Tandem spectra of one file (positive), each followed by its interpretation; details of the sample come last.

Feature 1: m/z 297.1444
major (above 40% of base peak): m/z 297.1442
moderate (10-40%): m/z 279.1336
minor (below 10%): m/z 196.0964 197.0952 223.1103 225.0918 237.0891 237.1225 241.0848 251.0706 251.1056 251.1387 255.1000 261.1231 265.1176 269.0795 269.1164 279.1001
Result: Ion formula C14H21N2O5+; adduct and structure open. This scan alone may not settle the call. Eluted at 4.5 min.

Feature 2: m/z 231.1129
major (above 40% of base peak): m/z 231.1128 [C13H15N2O2+ (precursor)]
minor (below 10%): m/z 157.1012 [C12H13+] 159.0805 [C11H11O+] 171.0806 [C12H11O+] 175.0755 [C11H11O2+] 185.0597 [C12H9O2+] 185.0961 185.1325 188.0943 [C11H12N2O+•] 189.0909 [C12H13O2+] 203.0700 203.0814 [C11H11N2O2+] 203.1064 203.1177 [C12H15N2O+] 213.0542 213.0658 213.0914 216.0892 [C12H12N2O2+•]
Result: Ion C13H15N2O2+, likely [M+H]+ of C13H14N2O2; structure open. (p = 0.95). Eluted at 4.6 min.

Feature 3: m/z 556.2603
major (above 40% of base peak): m/z 174.1125 [C8H16NO3+]
moderate (10-40%): m/z 58.0659 [C3H8N+] 88.0761 [C4H10NO+] 124.0760 [C7H10NO+] 160.0970 [C7H14NO3+] 188.1281 [C9H18NO3+] 218.9775 303.3409 556.2609 [C23H42NO14+ (precursor)]
minor (below 10%): m/z 111.0445 [C6H7O2+] 116.0711 [C5H10NO2+] 126.0916 [C7H12NO+] 132.1020 [C6H14NO2+] 156.1019 [C8H14NO2+] 181.0664 [C13H9O+] 200.8325 303.3243 366.2118
Result: Tentative composition C23H42NO14+. This scan alone may not settle the call. (p = 0.71). Eluted at 4.6 min.

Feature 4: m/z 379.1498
major (above 40% of base peak): m/z 379.1505 [C18H23N2O7+ (precursor)]
moderate (10-40%): m/z 361.1396 [C18H21N2O6+]
minor (below 10%): m/z 227.1065 [C15H15O2+] 301.1186 [C16H17N2O4+] 302.1026 [C16H16NO5+] 315.0857 317.1496 [C17H21N2O4+] 319.1296 [C16H19N2O5+] 329.1133 [C17H17N2O5+] 333.1096 [C16H17N2O6+] 333.1471 335.1608 [C17H23N2O5+] 343.1299 [C18H19N2O5+] 347.1234 351.1543 361.1017 361.1756 362.1237 [C18H20NO7+]
Result: Tentative composition C18H23N2O7+. (p = 0.88). Eluted at 4.6 min.

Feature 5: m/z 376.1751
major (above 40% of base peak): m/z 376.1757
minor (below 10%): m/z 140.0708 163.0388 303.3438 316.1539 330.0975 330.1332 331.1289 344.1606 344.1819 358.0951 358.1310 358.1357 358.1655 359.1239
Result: Tentative composition C20H26NO6+. This scan alone may not settle the call. Eluted at 4.6 min.

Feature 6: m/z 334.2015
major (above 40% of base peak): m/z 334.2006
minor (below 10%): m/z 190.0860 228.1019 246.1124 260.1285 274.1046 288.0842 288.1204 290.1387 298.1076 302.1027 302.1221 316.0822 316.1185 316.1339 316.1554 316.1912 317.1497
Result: Tentative composition C19H28NO4+. Eluted at 4.6 min.

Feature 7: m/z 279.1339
major (above 40% of base peak): m/z 279.1337 [C14H19N2O4+ (precursor)]
moderate (10-40%): m/z 261.1234 [C14H17N2O3+]
minor (below 10%): m/z 191.0701 [C11H11O3+] 201.1018 205.0971 [C11H13N2O2+] 219.0649 219.1125 229.0966 233.0820 [C13H13O4+] 233.1283 [C13H17N2O2+] 234.1126 [C13H16NO3+] 235.1438 243.1126 247.1075 251.1045 [C12H15N2O4+] 261.0877 261.1587 262.1074 [C14H16NO4+]
Result: Tentative composition C14H19N2O4+. (p = 0.90). Eluted at 4.6 min.

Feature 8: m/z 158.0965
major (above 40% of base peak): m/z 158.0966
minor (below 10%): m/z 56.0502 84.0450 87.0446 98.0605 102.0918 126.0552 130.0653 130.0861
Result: Tentative composition C11H12N+. Eluted at 4.7 min.

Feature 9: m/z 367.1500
major (above 40% of base peak): m/z 367.1507 [C17H23N2O7+ (precursor)]
moderate (10-40%): m/z 335.1233 349.1397 [C17H21N2O6+]
minor (below 10%): m/z 293.1143 [C14H17N2O5+] 303.1355 [C16H19N2O4+] 303.3357 305.1496 [C16H21N2O4+] 307.0962 307.1290 [C15H19N2O5+] 317.1141 [C16H17N2O5+] 321.1104 [C15H17N2O6+] 321.1462 [C16H21N2O5+] 331.1297 [C17H19N2O5+] 335.1610 339.1221 349.1076 349.1778 350.1228
Result: Ion C17H23N2O7+, likely [M+H]+ of C17H22N2O7; structure open. This scan alone may not settle the call. (p = 0.77). Eluted at 4.7 min.

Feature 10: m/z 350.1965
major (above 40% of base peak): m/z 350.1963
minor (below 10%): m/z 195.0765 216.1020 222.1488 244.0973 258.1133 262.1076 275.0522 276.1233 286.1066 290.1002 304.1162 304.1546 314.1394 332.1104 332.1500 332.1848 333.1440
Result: Tentative composition C19H28NO5+. Eluted at 4.7 min.

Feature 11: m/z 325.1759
major (above 40% of base peak): m/z 325.1769 [C16H25N2O5+ (precursor)]
moderate (10-40%): m/z 278.1388 [C15H20NO4+] 307.1302
minor (below 10%): m/z 136.0758 [C8H10NO+] 155.0702 [C8H11O3+] 208.0972 [C11H14NO3+] 218.1178 [C13H16NO2+] 247.1441 [C14H19N2O2+] 250.1442 [C14H20NO3+] 251.1051 265.1178 279.1007 279.1345 [C14H19N2O4+] 293.1128 293.1494 [C15H21N2O4+] 307.1646 307.1775 308.1132
Result: Tentative composition C16H25N2O5+. This scan alone may not settle the call. (p = 0.77). Eluted at 4.7 min.

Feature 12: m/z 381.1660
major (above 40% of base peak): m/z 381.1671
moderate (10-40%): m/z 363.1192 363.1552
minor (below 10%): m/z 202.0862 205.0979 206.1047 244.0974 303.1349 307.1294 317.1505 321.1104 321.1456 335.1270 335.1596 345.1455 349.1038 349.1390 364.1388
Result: Likely metal adduct ion. (p = 0.62). Eluted at 4.7 min.

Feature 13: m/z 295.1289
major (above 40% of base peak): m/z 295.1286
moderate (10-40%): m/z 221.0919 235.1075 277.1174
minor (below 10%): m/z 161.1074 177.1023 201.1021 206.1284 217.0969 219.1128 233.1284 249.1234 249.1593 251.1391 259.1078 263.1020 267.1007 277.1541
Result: Ion C14H19N2O5+, likely [M+H]+ of C14H18N2O5; structure open. Eluted at 4.7 min.

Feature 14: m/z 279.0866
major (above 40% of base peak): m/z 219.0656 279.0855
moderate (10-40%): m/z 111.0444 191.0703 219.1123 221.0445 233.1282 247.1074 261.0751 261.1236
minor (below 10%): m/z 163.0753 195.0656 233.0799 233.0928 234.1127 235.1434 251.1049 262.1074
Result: Ion formula C14H15O6+; adduct and structure open. This scan alone may not settle the call. Eluted at 4.7 min.

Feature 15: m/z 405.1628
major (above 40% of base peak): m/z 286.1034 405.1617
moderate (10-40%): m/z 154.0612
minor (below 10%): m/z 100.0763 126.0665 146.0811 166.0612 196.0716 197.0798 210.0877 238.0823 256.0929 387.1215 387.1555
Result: Small ions: 154.0612 C6H8N3O2+, 146.0811 C6H12NO3+, 126.0665 C5H8N3O+. Ranked ion formulas (unconfirmed): C16H21N8O5+ 0.29; C15H25N4O9+ 0.09. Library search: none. Eluted at 4.8 min.

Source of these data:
Listed for the study as a whole: Synechococcus, environmental samples
Instrument: Orbitrap QExactive HF
Study design: Interlaboratory comparison of LC-MS/MS analysis of marine dissolved organic matter and algal extracts. Samples include algal extract, a marine DOM mixture, and their mixtures at different ratios, with blanks and QC.
Preparation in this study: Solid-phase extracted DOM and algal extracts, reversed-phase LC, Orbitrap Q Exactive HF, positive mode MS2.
Run details: material: mixture of algal extract and marine DOM
Study: DOM Interlab-LCMS 2021 - lab15
